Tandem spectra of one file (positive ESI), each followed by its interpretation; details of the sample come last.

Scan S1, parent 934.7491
strong (>30%): 934.7476 [C59H100NO7+ (precursor)] 623.5045 [C41H67O4+]
medium (5-30%): 625.5166 [C41H69O4+] 917.7266 [C59H97O7+] 613.4822 [C39H65O5+]
weak (<5%): 337.2716 [C21H37O3+] 339.2882 [C21H39O3+] 621.4976 615.4971 88.1131
Result: Ion C59H100NO7+, likely [M+NH4]+ of C59H96O7; structure open. Class: Glycerolipids. Estimated probability 0.89. Retention time: 571 s.

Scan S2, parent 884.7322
strong (>30%): 884.7325 [C55H98NO7+ (precursor)] 575.5012 [C37H67O4+]
medium (5-30%): 573.4853 [C37H65O4+] 867.7039 [C55H95O7+]
weak (<5%): 577.5170 [C37H69O4+] 611.4658 [C39H63O5+] 849.6906 [C55H93O6+]
Result: Ion formula probably C55H98NO7+. Retention time: 573 s.

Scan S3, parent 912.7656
strong (>30%): 912.7638 [C57H102NO7+ (precursor)] 601.5174 [C39H69O4+] 603.5329 [C39H71O4+]
medium (5-30%): 895.7350 [C57H99O7+] 613.4830 [C39H65O5+]
weak (<5%): 615.4960
Result: Ion formula probably C57H102NO7+. Retention time: 588 s.

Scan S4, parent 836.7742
strong (>30%): 551.5057 [C35H67O4+] 88.1131 495.4417 [C31H59O4+] 575.5009 577.5148 [C37H69O4+] 519.4469 549.4871 [C35H65O4+] 523.4554
medium (5-30%): 819.6882 605.5406 819.8077 547.4860 523.4857 521.4624 801.7051 777.5928 801.6587 563.4552
Result: Ion formula probably C52H102NO6+. Class: Glycerolipids. Estimated probability 0.76. Retention time: 590 s.

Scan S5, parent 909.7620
strong (>30%): 909.7626 [C57H101N2O6+ (precursor)]
medium (5-30%): 824.6791 [C52H90NO6+] 899.7089
weak (<5%): 59.0621 827.7452 892.7254 588.5053 891.8506 621.4897 [C41H65O4+] 619.4675 [C36H63N2O6+] 873.6505 823.6733
Result: Ion formula probably C57H101N2O6+. This ion alone may not settle the call. Estimated probability 0.69. Retention time: 591 s.

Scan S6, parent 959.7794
strong (>30%): 959.7777 [C61H103N2O6+ (precursor)] 899.6840 874.6945 [C56H92NO6+]
medium (5-30%): 901.7128
weak (<5%): 900.6821 942.8352 59.0634 823.6821 [C53H91O6+] 798.6628 [C50H88NO6+] 900.6401 88.1140
Result: Ion formula probably C61H103N2O6+. This ion alone may not settle the call. Estimated probability 0.54. Retention time: 591 s.

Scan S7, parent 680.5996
strong (>30%): 369.3500 [C27H45+]
medium (5-30%): 663.5677 [C45H75O3+] 663.4537 680.5961 [C45H78NO3+ (precursor)] 295.2280 [C18H31O3+]
weak (<5%): 607.3802 495.2587
Result: Tentatively CCCc1oc(CCCCCCCCC(=O)OC2CCC3(C)C(=CCC4C3CCC3(C)C(C(C)CCCC(C)C)CCC43)C2)c(C)c1C or a related isomer (C45H74O3, [M+NH4]+). Class: Steroids and steroid derivatives. Estimated probability 0.53. Retention time: 600 s.
Structure candidates for C45H74O3 [M+NH4]+, most likely first: CCCCCc1oc(CCCCCCC(=O)OC2CCC3(C)C(=CCC4C3CCC3(C)C(C(C)CCCC(C)C)CCC43)C2)c(C)c1C: 14% | CCCc1oc(CCCCCCCCC(=O)OC2CCC3(C)C(=CCC4C3CCC3(C)C(C(C)CCCC(C)C)CCC43)C2)c(C)c1C: 10% | not listed: 76%

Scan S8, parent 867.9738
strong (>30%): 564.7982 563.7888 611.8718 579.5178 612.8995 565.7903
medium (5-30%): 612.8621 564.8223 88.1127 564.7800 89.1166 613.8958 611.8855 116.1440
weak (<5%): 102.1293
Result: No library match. No formula scored well. Fragments with one fitting formula: 116.1440 C7H18N+, 88.1127 C5H14N+. Retention time: 600 s.

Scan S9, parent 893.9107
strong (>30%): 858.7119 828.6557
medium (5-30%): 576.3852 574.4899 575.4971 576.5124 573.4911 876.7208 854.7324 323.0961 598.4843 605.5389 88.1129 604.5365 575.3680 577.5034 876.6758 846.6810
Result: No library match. No formula scored well. Fragments with one fitting formula: 88.1129 C5H14N+. Retention time: 603 s.

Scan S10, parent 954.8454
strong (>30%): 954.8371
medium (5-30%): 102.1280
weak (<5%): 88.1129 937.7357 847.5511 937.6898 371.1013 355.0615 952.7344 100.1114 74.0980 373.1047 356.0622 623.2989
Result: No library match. No formula scored well. Fragments with one fitting formula: 102.1280 C6H16N+, 100.1114 C6H14N+, 88.1129 C5H14N+. Retention time: 604 s.

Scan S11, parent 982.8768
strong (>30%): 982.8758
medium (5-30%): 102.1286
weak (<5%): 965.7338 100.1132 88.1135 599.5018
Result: Ion formula probably C63H116NO6+. This scan alone may not settle the call. Estimated probability 0.79. Retention time: 617 s.

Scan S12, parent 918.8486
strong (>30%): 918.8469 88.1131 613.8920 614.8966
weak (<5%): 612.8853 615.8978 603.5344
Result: Ion formula probably C58H112NO6+. Retention time: 621 s.

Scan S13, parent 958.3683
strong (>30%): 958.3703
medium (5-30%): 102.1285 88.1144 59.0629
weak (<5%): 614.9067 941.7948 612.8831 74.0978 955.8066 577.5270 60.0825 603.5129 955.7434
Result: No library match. No formula scored well. Fragments with one fitting formula: 102.1285 C6H16N+, 74.0978 C4H12N+. Retention time: 626 s.

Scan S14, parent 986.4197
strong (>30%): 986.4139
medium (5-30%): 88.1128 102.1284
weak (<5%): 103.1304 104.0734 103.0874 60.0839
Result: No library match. No formula scored well. Fragments with one fitting formula: 102.1284 C6H16N+, 88.1128 C5H14N+. Retention time: 627 s.

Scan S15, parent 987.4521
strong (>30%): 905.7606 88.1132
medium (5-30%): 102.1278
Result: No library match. No formula scored well. Fragments with one fitting formula: 102.1278 C6H16N+, 88.1132 C5H14N+. Retention time: 627 s.

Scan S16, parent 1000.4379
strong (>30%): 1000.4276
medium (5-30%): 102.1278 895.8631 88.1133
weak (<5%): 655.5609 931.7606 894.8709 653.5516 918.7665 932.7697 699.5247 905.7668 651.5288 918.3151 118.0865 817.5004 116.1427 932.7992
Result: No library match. No formula scored well. Fragments with one fitting formula: 118.0865 C5H12NO2+, 116.1427 C7H18N+, 102.1278 C6H16N+, 88.1133 C5H14N+. Retention time: 627 s.

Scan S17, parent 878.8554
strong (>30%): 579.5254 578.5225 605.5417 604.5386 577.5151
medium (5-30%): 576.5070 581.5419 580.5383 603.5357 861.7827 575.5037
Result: Ion formula probably C56H112NO5+. Retention time: 636 s.

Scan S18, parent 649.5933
strong (>30%): 649.5932 [C45H77O2+ (precursor)]
medium (5-30%): 369.3525 [C27H45+] 361.3106 [C24H41O2+] 373.3108 [C25H41O2+]
weak (<5%): 562.4049 81.0710 [C6H9+] 347.2946 [C23H39O2+] 441.3741 [C30H49O2+] 387.3241 [C26H43O2+] 287.2732 [C21H35+] 243.2085 355.3108 175.1482 [C13H19+] 333.2823 313.2879 [C23H37+] 229.1957 [C17H25+] 135.1168 [C10H15+] 273.2549
Result: A weak lead: CE 18:2, C45H76O2, [M+H]+. Estimated probability 0.56. Retention time: 640 s.

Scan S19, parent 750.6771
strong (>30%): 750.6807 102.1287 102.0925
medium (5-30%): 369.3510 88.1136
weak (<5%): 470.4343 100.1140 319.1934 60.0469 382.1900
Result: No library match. Formula candidates: C50H88NO3+, score 0.51. Under C50H88NO3+: main product ions: 470.4343 C32H56NO+, 369.3510 C27H45+. Retention time: 641 s.

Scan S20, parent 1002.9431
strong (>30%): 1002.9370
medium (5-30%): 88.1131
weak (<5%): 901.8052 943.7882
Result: Ion formula probably C64H124NO6+. Estimated probability 0.71. Retention time: 665 s.

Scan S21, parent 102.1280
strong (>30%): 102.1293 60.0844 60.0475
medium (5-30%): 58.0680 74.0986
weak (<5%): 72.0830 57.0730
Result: Ion formula probably C6H16N+. Much of the strong signal is not assigned to this ion. Retention time: 671 s.

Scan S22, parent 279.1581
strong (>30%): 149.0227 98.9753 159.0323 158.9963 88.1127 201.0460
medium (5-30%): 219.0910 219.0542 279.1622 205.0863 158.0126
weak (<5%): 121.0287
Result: Reads as calcium adduct ion (CaC10H27N2O4+). Estimated probability 0.73. Retention time: 671 s.

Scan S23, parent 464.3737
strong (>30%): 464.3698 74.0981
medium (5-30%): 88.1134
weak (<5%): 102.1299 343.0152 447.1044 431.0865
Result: Composition C28H50NO4+; not identified further. This scan alone may not settle the call. Retention time: 675 s.

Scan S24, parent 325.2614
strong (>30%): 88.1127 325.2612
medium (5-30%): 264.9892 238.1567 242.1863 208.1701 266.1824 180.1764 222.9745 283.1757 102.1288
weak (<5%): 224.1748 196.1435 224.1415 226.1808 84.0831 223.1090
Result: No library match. No formula scored well. Fragments with one fitting formula: 102.1288 C6H16N+, 88.1127 C5H14N+. Retention time: 684 s.

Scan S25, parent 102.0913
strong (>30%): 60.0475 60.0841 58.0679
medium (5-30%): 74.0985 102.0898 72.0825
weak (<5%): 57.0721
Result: Ion formula probably C5H12NO+. Retention time: 686 s.

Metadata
Organism or sample type: Homo sapiens
Sample: method: reversed-phase LC-MS, positive mode, QTOF; treatment: rest; clinical group: healthy control; material: plasma
Data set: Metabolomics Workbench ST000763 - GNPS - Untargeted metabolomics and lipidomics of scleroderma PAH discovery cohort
